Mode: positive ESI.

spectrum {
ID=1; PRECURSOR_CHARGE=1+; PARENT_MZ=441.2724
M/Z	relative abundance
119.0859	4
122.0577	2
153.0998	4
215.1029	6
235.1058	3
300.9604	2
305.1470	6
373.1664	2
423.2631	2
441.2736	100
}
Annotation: Neutral losses: H2O to 423.2631. Low-mass fragments fit 119.0859 C9H11+. Ranked ion formulas (unconfirmed): C24H38N2NaO4+, score 0.31. Observed at 7.0 min. Energy setting: 40.

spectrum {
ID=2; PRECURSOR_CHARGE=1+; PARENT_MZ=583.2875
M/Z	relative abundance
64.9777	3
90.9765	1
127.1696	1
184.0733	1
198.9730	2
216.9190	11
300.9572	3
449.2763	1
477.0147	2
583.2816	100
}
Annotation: No confident match or formula. Observed at 7.0 min. Energy setting: 40.

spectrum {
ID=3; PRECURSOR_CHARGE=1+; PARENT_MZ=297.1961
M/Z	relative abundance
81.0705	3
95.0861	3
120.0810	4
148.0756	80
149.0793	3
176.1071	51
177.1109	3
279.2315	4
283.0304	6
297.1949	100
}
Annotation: Ranked ion formulas (unconfirmed): C19H25N2O+, score 0.75. Top candidate: [M+H]+ of C19H24N2O. Assuming C19H25N2O+: fragment formulas: 176.1071 C11H14NO+, 148.0756 C9H10NO+, 120.0810 C8H10N+, 95.0861 C7H11+. The spectrum may be mixed. Observed at 7.0 min. Energy setting: 40.

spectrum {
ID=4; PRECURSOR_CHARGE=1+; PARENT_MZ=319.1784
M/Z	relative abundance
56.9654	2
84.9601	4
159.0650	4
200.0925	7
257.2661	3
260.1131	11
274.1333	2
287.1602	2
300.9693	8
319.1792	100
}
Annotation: Composition C19H24N2NaO+; not identified further. Another ion of the same compound would help confirm this. Observed at 7.0 min. Energy setting: 40.

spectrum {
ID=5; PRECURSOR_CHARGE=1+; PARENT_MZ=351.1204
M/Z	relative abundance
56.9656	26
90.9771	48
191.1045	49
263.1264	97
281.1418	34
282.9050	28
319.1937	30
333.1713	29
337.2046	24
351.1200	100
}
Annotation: Unassigned. The spectrum may be mixed. Observed at 7.0 min. Energy setting: 40.

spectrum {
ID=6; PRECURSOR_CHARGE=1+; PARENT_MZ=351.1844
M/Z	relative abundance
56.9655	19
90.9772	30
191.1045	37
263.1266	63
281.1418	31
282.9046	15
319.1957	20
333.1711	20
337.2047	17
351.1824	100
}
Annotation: Unknown. The spectrum may be mixed. Observed at 7.0 min. Energy setting: 40.

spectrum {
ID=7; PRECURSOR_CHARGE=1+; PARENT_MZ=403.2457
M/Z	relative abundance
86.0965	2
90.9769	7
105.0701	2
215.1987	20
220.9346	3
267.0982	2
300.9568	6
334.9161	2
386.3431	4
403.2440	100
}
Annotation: Low-mass fragments fit 105.0701 C8H9+, 86.0965 C5H12N+. Observed at 7.0 min. Energy setting: 40.

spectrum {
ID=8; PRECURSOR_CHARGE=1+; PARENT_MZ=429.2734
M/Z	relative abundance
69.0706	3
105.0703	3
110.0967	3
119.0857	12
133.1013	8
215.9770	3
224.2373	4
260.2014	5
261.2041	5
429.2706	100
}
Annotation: Low-mass fragments fit 133.1013 C10H13+, 119.0857 C9H11+, 110.0967 C7H12N+, 105.0703 C8H9+, 69.0706 C5H9+. The spectrum may be mixed. Observed at 7.0 min. Energy setting: 40.

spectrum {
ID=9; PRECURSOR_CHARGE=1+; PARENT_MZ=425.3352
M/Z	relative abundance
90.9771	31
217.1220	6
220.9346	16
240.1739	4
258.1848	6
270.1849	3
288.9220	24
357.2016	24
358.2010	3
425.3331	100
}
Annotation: Unassigned. The spectrum may be mixed. Observed at 7.0 min. Energy setting: 40.

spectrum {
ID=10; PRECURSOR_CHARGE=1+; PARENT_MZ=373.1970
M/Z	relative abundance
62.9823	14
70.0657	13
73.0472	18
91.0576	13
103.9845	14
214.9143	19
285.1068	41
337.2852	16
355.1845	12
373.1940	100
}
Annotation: Low-mass fragments fit 70.0657 C4H8N+. Observed at 7.1 min. Energy setting: 40.

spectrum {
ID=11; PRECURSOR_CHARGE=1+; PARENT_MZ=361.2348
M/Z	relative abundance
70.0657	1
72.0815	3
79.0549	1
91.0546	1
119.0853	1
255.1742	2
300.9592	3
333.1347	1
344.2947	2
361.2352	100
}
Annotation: Low-mass fragments fit 119.0853 C9H11+, 91.0546 C7H7+, 79.0549 C6H7+, 72.0815 C4H10N+, 70.0657 C4H8N+. Observed at 7.1 min. Energy setting: 40.

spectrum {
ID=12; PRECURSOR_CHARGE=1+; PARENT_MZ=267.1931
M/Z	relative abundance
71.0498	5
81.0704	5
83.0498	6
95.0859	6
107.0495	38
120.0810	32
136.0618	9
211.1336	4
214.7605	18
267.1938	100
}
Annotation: Low-mass fragments fit 71.0498 C4H7O+. Observed at 7.1 min. Energy setting: 40.

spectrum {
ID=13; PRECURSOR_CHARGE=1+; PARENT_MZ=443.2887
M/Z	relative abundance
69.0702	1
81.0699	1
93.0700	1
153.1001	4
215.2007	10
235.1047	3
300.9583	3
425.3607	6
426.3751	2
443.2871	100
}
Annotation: Low-mass fragments fit 93.0700 C7H9+, 81.0699 C6H9+, 69.0702 C5H9+. Observed at 7.1 min. Energy setting: 40.

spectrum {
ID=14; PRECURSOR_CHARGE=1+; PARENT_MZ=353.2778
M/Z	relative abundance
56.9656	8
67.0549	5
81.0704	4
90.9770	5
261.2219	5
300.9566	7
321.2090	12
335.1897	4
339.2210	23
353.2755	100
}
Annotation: Low-mass fragments fit 81.0704 C6H9+, 67.0549 C5H7+. The spectrum may be mixed. Observed at 7.1 min. Energy setting: 40.

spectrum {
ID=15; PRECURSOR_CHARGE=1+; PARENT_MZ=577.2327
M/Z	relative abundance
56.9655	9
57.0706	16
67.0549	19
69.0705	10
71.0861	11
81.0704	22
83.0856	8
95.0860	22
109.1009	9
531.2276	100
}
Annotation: Neutral losses: CH2O2 to 531.2276. Ranked ion formulas (unconfirmed): C32H34FN2O7+, score 0.58; C35H33N2O6+, score 0.39. Top candidate: [M+H]+ of C32H33FN2O7. Assuming C32H34FN2O7+: assigned ions: 109.1009 C8H13+, 95.0860 C7H11+, 83.0856 C6H11+, 81.0704 C6H9+, 71.0861 C5H11+, 69.0705 C5H9+, 67.0549 C5H7+, 57.0706 C4H9+. The spectrum may be mixed. Observed at 7.1 min. Energy setting: 40.

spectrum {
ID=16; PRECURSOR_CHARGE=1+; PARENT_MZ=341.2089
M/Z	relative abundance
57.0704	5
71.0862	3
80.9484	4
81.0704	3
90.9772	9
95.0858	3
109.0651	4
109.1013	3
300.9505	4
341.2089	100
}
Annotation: Low-mass fragments fit 109.1013 C8H13+, 109.0651 C7H9O+, 95.0858 C7H11+, 81.0704 C6H9+, 71.0862 C5H11+, 57.0704 C4H9+. Observed at 7.1 min. Energy setting: 40.

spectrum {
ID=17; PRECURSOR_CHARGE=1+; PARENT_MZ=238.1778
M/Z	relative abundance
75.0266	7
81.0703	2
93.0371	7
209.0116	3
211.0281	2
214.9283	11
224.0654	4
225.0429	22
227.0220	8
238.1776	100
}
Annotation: No confident match or formula. Observed at 7.1 min. Energy setting: 40.

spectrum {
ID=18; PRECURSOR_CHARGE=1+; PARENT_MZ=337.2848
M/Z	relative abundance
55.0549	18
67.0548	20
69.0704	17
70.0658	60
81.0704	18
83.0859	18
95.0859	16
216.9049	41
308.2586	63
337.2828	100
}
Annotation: Tentative composition C20H37N2O2+. The spectrum may be mixed. Observed at 7.2 min. Energy setting: 40.
Peak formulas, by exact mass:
- 337.2828 = precursor
- 308.2586 = C19H34NO2+ (CH3N lost)
- 95.0859 = C7H11+
- 83.0859 = C6H11+
- 81.0704 = C6H9+
- 70.0658 = C4H8N+
- 69.0704 = C5H9+
- 67.0548 = C5H7+
- 55.0549 = C4H7+

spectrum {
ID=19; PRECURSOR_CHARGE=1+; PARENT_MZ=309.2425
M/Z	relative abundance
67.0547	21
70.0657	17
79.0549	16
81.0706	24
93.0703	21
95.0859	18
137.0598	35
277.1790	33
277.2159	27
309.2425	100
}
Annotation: Low-mass fragments fit 95.0859 C7H11+, 93.0703 C7H9+, 81.0706 C6H9+, 79.0549 C6H7+, 70.0657 C4H8N+, 67.0547 C5H7+. The spectrum may be mixed. Observed at 7.2 min. Energy setting: 40.

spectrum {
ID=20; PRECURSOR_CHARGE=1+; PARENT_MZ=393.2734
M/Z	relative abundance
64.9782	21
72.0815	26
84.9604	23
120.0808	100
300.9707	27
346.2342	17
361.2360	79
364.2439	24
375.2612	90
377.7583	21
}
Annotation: Low-mass fragments fit 120.0808 C8H10N+, 72.0815 C4H10N+. The spectrum may be mixed. Observed at 7.2 min. Energy setting: 40.

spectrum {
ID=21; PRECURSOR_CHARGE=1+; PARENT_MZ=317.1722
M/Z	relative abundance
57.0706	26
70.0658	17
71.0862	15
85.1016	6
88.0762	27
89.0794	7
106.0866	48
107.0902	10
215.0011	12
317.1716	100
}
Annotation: Low-mass fragments fit 106.0866 C4H12NO2+, 88.0762 C4H10NO+, 85.1016 C6H13+, 71.0862 C5H11+, 70.0658 C4H8N+, 57.0706 C4H9+. The spectrum may be mixed. Observed at 7.2 min. Energy setting: 40.

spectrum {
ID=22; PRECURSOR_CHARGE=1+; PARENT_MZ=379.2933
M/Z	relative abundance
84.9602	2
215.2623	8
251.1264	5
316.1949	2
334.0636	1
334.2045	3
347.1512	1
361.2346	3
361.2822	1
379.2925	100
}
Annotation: No confident match or formula. The spectrum may be mixed. Observed at 7.2 min. Energy setting: 40.

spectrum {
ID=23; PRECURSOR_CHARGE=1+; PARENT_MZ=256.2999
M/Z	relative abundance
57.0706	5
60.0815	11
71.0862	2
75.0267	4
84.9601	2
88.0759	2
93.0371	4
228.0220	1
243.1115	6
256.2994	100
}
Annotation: Composition C17H38N+; not identified further. The spectrum may be mixed. Observed at 7.2 min. Energy setting: 40.

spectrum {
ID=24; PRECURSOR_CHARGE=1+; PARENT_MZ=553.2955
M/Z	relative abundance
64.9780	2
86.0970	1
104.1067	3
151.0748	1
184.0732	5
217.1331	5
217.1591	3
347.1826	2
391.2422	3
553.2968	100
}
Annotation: Neutral losses: C6H10O5 to 391.2422. Low-mass fragments fit 104.1067 C5H14NO+, 86.0970 C5H12N+. Observed at 7.2 min. Energy setting: 40.

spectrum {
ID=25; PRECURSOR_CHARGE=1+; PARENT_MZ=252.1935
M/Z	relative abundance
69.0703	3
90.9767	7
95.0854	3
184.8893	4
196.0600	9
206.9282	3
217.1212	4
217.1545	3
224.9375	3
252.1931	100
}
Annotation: Low-mass fragments fit 69.0703 C5H9+. Observed at 7.2 min. Energy setting: 40.

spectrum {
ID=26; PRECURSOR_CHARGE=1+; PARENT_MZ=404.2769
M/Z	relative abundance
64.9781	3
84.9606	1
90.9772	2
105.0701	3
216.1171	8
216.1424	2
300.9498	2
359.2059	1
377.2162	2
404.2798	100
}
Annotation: Low-mass fragments fit 105.0701 C8H9+. Observed at 7.2 min. Energy setting: 40.

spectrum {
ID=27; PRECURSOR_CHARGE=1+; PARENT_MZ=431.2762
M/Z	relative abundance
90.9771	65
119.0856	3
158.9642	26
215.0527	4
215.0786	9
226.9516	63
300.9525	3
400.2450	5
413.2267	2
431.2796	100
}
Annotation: Tentative composition C24H40NaO5+. Another ion of the same compound would help confirm this. Much of the strong signal is not assigned to this ion. The spectrum may be mixed. Observed at 7.2 min. Energy setting: 40.

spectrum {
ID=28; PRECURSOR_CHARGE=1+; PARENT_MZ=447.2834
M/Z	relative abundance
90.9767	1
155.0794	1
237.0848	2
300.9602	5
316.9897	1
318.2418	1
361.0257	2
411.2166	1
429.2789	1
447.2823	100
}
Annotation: Neutral losses: C5H7NO3 to 318.2418. Observed at 7.2 min. Energy setting: 40.

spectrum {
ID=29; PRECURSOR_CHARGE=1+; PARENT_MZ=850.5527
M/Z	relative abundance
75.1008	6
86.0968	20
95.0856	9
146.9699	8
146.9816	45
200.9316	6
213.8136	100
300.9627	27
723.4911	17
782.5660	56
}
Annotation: Low-mass fragments fit 95.0856 C7H11+, 86.0968 C5H12N+. Observed at 7.2 min. Energy setting: 40.

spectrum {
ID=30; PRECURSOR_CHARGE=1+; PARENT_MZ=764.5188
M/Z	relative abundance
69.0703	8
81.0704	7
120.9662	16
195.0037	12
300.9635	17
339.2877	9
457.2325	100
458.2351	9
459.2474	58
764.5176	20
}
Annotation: Low-mass fragments fit 81.0704 C6H9+, 69.0703 C5H9+. Observed at 7.2 min. Energy setting: 40.

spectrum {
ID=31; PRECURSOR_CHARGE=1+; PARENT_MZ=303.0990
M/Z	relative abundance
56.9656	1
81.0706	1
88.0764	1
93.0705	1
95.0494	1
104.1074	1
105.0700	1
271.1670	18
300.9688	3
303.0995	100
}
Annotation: Low-mass fragments fit 105.0700 C8H9+, 95.0494 C6H7O+, 93.0705 C7H9+, 88.0764 C4H10NO+, 81.0706 C6H9+. Observed at 7.3 min. Energy setting: 40.

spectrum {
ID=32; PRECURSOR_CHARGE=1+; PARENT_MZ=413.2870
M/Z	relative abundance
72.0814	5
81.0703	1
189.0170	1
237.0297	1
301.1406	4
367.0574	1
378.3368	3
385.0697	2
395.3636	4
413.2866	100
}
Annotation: Low-mass fragments fit 81.0703 C6H9+, 72.0814 C4H10N+. The spectrum may be mixed. Observed at 7.3 min. Energy setting: 40.

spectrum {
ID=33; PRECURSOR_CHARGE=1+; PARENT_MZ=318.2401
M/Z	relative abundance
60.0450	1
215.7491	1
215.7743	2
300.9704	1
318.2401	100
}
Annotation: Tentative composition C18H33NNaO2+. Another ion of the same compound would help confirm this. Observed at 7.3 min. Energy setting: 40.

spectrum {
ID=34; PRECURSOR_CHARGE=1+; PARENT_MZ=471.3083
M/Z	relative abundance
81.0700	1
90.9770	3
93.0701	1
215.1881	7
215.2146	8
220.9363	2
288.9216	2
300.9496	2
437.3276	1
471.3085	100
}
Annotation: Low-mass fragments fit 93.0701 C7H9+, 81.0700 C6H9+. Observed at 7.4 min. Energy setting: 40.

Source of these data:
Organism or sample type: Triticum aestivum
Acquired on: Thermo Q Exactive HF-X Orbitrap
Sample: strain: Zhoumai 22; material: grain; extract: 80% methanol; method: positive polarity, C18; cultivar: ZM22; chromatography: Reversed phase; Thermo Hypersil GOLD C18 (100 x 2.1mm, 1.9um)
Study: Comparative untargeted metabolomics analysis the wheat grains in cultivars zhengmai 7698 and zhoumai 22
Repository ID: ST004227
